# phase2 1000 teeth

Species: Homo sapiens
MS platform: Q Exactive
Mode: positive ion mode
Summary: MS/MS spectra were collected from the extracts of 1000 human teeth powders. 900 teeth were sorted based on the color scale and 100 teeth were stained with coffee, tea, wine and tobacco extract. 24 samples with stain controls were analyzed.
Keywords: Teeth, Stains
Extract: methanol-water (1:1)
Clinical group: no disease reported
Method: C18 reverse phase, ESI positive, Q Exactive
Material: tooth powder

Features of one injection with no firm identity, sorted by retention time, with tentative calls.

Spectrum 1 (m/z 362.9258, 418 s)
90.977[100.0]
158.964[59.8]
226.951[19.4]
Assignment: Likely inorganic or metal-containing ion. (p = 0.80)

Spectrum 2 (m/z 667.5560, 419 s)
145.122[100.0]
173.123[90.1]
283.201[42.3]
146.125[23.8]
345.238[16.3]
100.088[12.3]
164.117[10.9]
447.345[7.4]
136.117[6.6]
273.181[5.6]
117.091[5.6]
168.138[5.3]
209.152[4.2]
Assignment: Fragments with one fitting formula: 168.138 C10H18NO+, 164.117 C9H14N3+, 145.122 C8H17O2+, 117.091 C6H13O2+. Formula: undetermined. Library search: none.

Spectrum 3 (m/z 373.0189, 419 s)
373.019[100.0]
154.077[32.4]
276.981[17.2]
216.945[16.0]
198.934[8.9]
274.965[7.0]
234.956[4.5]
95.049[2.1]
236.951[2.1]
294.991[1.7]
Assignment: Likely inorganic or metal-containing ion. (p = 0.80)

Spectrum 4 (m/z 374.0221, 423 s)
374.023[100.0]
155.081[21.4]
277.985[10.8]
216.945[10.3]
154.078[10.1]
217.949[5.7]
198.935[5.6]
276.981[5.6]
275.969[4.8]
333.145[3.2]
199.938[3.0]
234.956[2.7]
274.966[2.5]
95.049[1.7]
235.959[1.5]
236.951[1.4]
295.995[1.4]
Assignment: Likely inorganic or metal-containing ion. (p = 0.80)

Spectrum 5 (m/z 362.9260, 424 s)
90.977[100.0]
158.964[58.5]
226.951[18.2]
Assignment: Likely inorganic or metal-containing ion. (p = 0.80)

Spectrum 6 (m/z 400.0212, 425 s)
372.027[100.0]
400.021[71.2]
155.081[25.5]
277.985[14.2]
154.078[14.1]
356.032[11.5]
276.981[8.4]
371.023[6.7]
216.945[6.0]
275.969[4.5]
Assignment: Losses from the precursor: CO to 372.027, CO2 to 356.032. Formula: undetermined. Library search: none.

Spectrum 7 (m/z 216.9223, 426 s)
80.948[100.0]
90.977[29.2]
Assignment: Likely salt cluster ion: C2H2O4ClNa4+. (p = 0.97)

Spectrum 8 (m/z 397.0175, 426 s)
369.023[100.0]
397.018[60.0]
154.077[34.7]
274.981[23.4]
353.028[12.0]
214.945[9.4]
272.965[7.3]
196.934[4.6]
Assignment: Losses from the precursor: CO to 369.023, CO2 to 353.028. Ranked ion formulas (unconfirmed): C19H14BrN2O3+ (95% of fragment height). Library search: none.

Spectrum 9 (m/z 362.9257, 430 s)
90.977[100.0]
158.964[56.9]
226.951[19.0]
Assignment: Likely inorganic or metal-containing ion. (p = 0.80)

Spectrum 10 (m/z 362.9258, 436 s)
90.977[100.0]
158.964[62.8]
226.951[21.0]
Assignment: Likely inorganic or metal-containing ion. (p = 0.80)

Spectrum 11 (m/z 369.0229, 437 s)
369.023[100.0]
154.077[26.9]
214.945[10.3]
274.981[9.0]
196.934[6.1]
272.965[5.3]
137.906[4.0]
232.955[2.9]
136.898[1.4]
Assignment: Likely inorganic or metal-containing ion. (p = 0.80)

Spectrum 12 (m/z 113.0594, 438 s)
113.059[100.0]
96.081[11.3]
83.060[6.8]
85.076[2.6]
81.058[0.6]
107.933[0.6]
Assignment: Ion C6H9O2+, likely [M+H]+ of C6H8O2; structure open.

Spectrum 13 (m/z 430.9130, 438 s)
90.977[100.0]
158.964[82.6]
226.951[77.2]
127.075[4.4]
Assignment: Likely salt cluster ion: C6H6O12Na7+. (p = 0.84)

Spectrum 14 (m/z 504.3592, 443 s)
347.177[100.0] = C20H28O3P+
291.114[47.4] = C16H20O3P+
403.239[45.8] = C24H36O3P+
459.302[26.0] = C28H44O3P+ (C2H7N lost)
235.052[17.8] = C12H12O3P+
504.360[9.1] = C30H51NO3P+ precursor
Assignment: Tentatively bis(2,4-ditert-butylphenyl) ethyl phosphite, CCOP(Oc1ccc(C(C)(C)C)cc1C(C)(C)C)Oc1ccc(C(C)(C)C)cc1C(C)(C)C (C30H47O3P, [M+NH4]+). (p = 0.63).
Ranked candidates for C30H47O3P [M+NH4]+: bis(2,4-ditert-butylphenyl) ethyl phosphite, CCOP(Oc1ccc(C(C)(C)C)cc1C(C)(C)C)Oc1ccc(C(C)(C)C)cc1C(C)(C)C 0.63; other 0.37

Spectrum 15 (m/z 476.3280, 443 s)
347.177[100.0] = C20H28O3P+
291.114[47.5] = C16H20O3P+
403.239[42.3] = C24H36O3P+ (C4H11N lost)
235.052[25.9] = C12H12O3P+
459.302[18.7] = C28H44O3P+ (NH3 lost)
Assignment: Tentatively bis(2,4-ditert-butylphenyl) hydrogen phosphite, CC(C)(C)c1ccc(OP(O)Oc2ccc(C(C)(C)C)cc2C(C)(C)C)c(C(C)(C)C)c1 (C28H43O3P, [M+NH4]+). Likely class: Benzene and substituted derivatives. (p = 0.57).
Ranked candidates for C28H43O3P [M+NH4]+: bis(2,4-ditert-butylphenyl) hydrogen phosphite, CC(C)(C)c1ccc(OP(O)Oc2ccc(C(C)(C)C)cc2C(C)(C)C)c(C(C)(C)C)c1 0.57; other 0.43

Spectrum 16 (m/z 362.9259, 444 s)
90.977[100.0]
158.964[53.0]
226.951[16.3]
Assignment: Likely salt cluster ion: C5H5O10Na6+. (p = 0.94)

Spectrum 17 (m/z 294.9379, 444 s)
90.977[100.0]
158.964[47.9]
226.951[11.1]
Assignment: Likely inorganic or metal-containing ion. (p = 0.80)

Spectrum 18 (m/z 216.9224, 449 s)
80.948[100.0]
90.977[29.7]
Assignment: Likely salt cluster ion: C2H2O4ClNa4+. (p = 0.97)

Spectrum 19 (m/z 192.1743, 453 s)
192.174[100.0] = C13H22N+ precursor
91.054[74.1] = C7H7+
100.112[33.6] = C6H14N+ (C7H8 lost)
86.096[5.9] = C5H12N+
Assignment: [M]+ of C13H22N; a weak lead is Benzyl-triethylammonium, CC[N+](CC)(CC)Cc1ccccc1 or something close to it. Likely class: Benzene and substituted derivatives. (p = 0.68).
Ranked candidates for C13H22N [M]+: Benzyl-triethylammonium, CC[N+](CC)(CC)Cc1ccccc1 0.37; other 0.63
